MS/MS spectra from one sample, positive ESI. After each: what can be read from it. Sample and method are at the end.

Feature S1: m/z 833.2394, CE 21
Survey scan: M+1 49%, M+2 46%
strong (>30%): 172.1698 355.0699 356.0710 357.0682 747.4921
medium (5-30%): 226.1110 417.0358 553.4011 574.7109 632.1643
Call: Formula: undetermined. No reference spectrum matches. Retention time: 683 s.

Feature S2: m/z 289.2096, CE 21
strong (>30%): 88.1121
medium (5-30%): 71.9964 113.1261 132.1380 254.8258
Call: Formula: undetermined. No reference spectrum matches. Retention time: 684 s.

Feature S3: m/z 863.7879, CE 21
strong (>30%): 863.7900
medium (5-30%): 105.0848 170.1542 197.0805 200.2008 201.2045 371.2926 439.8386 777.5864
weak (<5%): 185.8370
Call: Tentative composition C54H104NO6+. What was isolated is the M+1 isotope of that ion. Retention time: 685 s.

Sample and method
Species: Homo sapiens; human cytomegalovirus
Mass spectrometer: Thermo Orbitrap Exploris 240
Study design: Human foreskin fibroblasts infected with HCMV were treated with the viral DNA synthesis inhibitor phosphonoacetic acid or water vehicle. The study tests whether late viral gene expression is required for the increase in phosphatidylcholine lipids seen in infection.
Sample: time: 72 hours post infection; material: cultured primary fibroblast cells; method: positive mode, reversed phase C18; strain: primary human foreskin fibroblasts (HFF); treatment: HCMV infection with vehicle (water)
Study: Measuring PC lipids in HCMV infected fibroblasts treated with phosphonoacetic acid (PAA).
